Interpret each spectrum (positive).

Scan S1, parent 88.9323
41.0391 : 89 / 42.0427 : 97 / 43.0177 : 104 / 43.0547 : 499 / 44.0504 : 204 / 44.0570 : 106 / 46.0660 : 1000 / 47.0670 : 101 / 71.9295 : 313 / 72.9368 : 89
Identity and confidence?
Likely iron adduct ion: FeHO2+. Confidence 0.97. It comes off at 59.8 min.

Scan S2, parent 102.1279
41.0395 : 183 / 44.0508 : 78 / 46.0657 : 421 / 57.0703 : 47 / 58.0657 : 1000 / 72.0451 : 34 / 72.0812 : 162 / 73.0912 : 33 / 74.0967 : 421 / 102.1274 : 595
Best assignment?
Precursor loses C2H4 to 74.0967, C4H8 to 46.0657. Fragment formulas: 74.0967 C4H12N+, 58.0657 C3H8N+, 46.0657 C2H8N+, 41.0395 C3H5+. [M+H]+ of C6H15N; a weak lead is Triethylamine, CCN(CC)CC or something close to it. Confidence 0.50. It comes off at 59.8 min.
Structure candidates for C6H15N [M+H]+, most likely first: Triethylamine, CCN(CC)CC, p=0.47; other, p=0.53

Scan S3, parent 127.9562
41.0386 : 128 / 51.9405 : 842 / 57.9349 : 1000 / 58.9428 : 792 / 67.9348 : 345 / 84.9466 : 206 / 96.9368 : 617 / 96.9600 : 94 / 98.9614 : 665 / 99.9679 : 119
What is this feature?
Likely inorganic or metal-containing ion. Confidence 0.80. It comes off at 59.9 min.

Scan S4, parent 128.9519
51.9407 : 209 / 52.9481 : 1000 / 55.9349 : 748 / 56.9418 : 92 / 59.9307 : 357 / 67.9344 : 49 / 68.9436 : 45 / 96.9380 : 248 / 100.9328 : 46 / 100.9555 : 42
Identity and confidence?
Likely inorganic or metal-containing ion. Confidence 0.80. It comes off at 59.9 min.

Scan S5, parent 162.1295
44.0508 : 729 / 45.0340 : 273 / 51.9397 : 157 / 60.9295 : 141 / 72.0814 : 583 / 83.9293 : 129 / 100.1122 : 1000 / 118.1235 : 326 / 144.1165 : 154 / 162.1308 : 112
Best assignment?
Low-mass fragments fit 100.1122 C6H14N+. Formula: undetermined. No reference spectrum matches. It comes off at 60.1 min.

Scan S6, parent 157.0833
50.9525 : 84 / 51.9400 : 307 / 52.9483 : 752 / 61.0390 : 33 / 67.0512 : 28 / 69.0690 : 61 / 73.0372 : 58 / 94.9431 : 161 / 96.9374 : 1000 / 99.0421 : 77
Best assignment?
Likely inorganic or metal-containing ion. Confidence 0.80. It comes off at 60.3 min.

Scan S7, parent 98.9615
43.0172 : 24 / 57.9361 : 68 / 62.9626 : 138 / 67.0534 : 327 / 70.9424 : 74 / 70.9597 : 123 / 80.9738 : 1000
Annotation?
Likely inorganic or metal-containing ion. Confidence 0.80. It comes off at 60.4 min.

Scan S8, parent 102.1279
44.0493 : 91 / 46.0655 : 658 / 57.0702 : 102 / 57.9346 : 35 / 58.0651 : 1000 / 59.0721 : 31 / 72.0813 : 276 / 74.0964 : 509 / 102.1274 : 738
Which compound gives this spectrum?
Precursor loses C2H4 to 74.0964, C2H7N to 57.0702, C4H8 to 46.0655. Peaks explained: 74.0964 C4H12N+, 72.0813 C4H10N+, 58.0651 C3H8N+, 46.0655 C2H8N+. [M+H]+ of C6H15N; a weak lead is Triethylamine, CCN(CC)CC or something close to it. Confidence 0.50. It comes off at 60.4 min.
Structure candidates for C6H15N [M+H]+, most likely first: Triethylamine, CCN(CC)CC, p=0.48; other, p=0.52

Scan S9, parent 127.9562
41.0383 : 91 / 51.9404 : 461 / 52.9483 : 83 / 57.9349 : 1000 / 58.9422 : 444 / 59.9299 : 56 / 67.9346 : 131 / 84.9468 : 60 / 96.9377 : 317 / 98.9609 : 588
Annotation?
Likely inorganic or metal-containing ion. Confidence 0.80. It comes off at 60.4 min.

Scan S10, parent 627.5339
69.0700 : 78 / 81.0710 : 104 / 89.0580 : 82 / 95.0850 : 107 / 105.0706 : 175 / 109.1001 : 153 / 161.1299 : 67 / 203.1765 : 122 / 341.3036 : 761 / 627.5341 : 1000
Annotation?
Main product ions: 341.3036 C21H41O3+, 109.1001 C8H13+, 105.0706 C8H9+. Best ion formula, uncertain: C41H71O4+. It comes off at 60.5 min.

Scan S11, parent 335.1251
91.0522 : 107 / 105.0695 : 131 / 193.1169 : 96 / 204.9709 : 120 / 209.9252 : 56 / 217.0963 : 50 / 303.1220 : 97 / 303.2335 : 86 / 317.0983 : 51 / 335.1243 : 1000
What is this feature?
Best ion formula, uncertain: C19H20NaO4+. It comes off at 60.7 min.

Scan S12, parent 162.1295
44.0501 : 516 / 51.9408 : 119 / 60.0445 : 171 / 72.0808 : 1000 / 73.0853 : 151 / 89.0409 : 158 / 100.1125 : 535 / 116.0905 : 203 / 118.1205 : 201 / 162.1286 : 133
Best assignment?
Low-mass fragments fit 100.1125 C6H14N+, 72.0808 C4H10N+, 44.0501 C2H6N+. Formula: undetermined. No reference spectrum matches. It comes off at 60.7 min.

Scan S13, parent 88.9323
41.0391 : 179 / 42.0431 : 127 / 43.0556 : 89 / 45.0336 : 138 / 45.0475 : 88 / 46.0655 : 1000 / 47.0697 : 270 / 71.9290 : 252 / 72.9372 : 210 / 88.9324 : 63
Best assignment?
Likely iron adduct ion: FeHO2+. Confidence 0.97. It comes off at 60.8 min.

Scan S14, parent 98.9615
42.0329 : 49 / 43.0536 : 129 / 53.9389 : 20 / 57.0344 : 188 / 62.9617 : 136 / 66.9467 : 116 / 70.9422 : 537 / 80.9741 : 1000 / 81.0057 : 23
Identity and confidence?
Likely inorganic or metal-containing ion. Confidence 0.80. It comes off at 60.9 min.

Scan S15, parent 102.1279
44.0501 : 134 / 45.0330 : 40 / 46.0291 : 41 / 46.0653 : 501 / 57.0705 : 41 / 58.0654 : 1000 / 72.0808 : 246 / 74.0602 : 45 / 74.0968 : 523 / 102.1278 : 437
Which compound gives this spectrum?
Precursor loses C2H4 to 74.0968, C4H8 to 46.0653. Fragment formulas: 74.0968 C4H12N+, 58.0654 C3H8N+, 46.0653 C2H8N+. [M+H]+ of C6H15N; a weak lead is Triethylamine, CCN(CC)CC or something close to it. Likely class: Organonitrogen compounds. Confidence 0.50. It comes off at 60.9 min.
Structure candidates for C6H15N [M+H]+, most likely first: Triethylamine, CCN(CC)CC, p=0.47; other, p=0.53

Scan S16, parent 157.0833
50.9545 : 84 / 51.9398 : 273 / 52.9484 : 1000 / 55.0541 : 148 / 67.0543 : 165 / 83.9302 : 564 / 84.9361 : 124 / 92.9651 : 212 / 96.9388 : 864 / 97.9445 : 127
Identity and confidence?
Likely inorganic or metal-containing ion. Confidence 0.80. It comes off at 61.0 min.

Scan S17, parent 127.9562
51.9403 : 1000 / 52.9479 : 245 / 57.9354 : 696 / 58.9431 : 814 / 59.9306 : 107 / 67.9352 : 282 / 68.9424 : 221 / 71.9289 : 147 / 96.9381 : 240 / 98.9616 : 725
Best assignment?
Likely inorganic or metal-containing ion. Confidence 0.80. It comes off at 61.0 min.

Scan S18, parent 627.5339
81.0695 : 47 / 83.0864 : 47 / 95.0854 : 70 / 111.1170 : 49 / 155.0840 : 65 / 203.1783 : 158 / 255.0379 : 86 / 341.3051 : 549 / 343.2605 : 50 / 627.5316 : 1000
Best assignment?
Low-mass fragments fit 111.1170 C8H15+, 95.0854 C7H11+, 83.0864 C6H11+, 81.0695 C6H9+. Formula: undetermined. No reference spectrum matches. It comes off at 61.0 min.

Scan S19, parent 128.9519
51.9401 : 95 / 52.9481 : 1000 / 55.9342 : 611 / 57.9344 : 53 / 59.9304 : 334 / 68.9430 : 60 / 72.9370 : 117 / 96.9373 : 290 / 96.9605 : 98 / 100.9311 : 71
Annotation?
Likely inorganic or metal-containing ion. Confidence 0.80. It comes off at 61.0 min.

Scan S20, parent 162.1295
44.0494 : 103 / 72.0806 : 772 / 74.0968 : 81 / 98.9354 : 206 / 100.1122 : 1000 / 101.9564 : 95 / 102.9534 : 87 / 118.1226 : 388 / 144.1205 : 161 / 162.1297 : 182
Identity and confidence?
Low-mass fragments fit 100.1122 C6H14N+, 74.0968 C4H12N+, 72.0806 C4H10N+, 44.0494 C2H6N+. Formula: undetermined. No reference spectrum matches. It comes off at 61.3 min.

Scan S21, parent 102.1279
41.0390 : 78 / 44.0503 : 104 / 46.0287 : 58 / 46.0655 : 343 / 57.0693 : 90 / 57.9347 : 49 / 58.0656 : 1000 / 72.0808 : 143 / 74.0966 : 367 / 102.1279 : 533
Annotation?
Precursor loses C2H4 to 74.0966, C4H8 to 46.0655. Fragments: 74.0966 C4H12N+, 72.0808 C4H10N+, 58.0656 C3H8N+, 57.0693 C4H9+, 46.0655 C2H8N+, 44.0503 C2H6N+. [M+H]+ of C6H15N; a weak lead is Triethylamine, CCN(CC)CC or something close to it. Confidence 0.50. It comes off at 61.5 min.
Structure candidates for C6H15N [M+H]+, most likely first: Triethylamine, CCN(CC)CC, p=0.47; other, p=0.53

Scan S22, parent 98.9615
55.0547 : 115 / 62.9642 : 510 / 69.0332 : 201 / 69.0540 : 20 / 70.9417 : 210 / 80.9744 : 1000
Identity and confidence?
Likely inorganic or metal-containing ion. Confidence 0.80. It comes off at 61.5 min.

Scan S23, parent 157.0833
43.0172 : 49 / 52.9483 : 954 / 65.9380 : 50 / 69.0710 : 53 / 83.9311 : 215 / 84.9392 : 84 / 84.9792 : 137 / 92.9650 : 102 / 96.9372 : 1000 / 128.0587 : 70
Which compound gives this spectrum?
Likely inorganic or metal-containing ion. Confidence 0.80. It comes off at 61.5 min.

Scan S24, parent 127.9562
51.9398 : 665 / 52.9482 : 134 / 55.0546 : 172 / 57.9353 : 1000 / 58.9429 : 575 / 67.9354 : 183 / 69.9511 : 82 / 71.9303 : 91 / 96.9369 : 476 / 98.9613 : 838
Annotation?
Likely inorganic or metal-containing ion. Confidence 0.80. It comes off at 61.6 min.

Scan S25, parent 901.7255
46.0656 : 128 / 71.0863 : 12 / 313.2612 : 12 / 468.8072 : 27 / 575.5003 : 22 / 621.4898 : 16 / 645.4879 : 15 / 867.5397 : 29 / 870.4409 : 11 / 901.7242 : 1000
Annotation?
Fragment formulas: 645.4879 C41H66NaO4+, 621.4898 C41H65O4+, 71.0863 C5H11+. Best ion formula, uncertain: C57H98NaO6+. It comes off at 61.7 min.

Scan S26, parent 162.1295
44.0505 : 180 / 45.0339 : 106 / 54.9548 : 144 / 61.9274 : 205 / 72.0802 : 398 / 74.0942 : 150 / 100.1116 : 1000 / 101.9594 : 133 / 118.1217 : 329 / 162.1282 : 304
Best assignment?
Low-mass fragments fit 100.1116 C6H14N+, 72.0802 C4H10N+, 44.0505 C2H6N+. Formula: undetermined. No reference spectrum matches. It comes off at 61.8 min.

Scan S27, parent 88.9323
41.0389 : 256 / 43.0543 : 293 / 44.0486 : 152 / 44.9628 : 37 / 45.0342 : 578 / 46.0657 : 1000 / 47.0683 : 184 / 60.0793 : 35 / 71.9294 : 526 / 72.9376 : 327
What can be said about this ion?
Likely iron adduct ion: FeHO2+. Confidence 0.97. It comes off at 61.9 min.

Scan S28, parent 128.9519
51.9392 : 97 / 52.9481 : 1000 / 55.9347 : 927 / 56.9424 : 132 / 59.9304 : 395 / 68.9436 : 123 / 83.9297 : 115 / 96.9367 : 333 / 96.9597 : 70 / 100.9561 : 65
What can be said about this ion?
Likely inorganic or metal-containing ion. Confidence 0.80. It comes off at 61.9 min.

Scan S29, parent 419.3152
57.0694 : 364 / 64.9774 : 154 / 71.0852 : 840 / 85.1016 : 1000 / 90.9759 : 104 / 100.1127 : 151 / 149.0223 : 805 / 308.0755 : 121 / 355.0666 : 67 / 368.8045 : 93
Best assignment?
[M+H]+ of C26H42O4; a weak lead is Diisononyl phthalate, CC(C)CCCCCCOC(=O)c1ccccc1C(=O)OCCCCCCC(C)C or something close to it. A better scan would help confirm this. Confidence 0.65. It comes off at 62.0 min.
Structure candidates for C26H42O4 [M+H]+, most likely first: Diisononyl phthalate, CC(C)CCCCCCOC(=O)c1ccccc1C(=O)OCCCCCCC(C)C, p=0.65; Bis(3,5,5-trimethylhexyl) phthalate, CC(CCOC(=O)c1ccccc1C(=O)OCCC(C)CC(C)(C)C)CC(C)(C)C, p=0.07; other, p=0.28

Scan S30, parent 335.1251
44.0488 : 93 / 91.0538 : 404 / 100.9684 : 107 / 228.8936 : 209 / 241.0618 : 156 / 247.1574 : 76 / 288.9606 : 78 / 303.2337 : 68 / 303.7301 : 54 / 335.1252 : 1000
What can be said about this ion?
Best ion formula, uncertain: C19H20NaO4+. It comes off at 62.0 min.

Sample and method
Species: Homo sapiens
MS platform: 6545 Q-TOF LC/MS
Study: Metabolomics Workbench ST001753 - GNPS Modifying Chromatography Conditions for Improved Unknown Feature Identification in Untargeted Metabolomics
Keywords: GNPS
Repository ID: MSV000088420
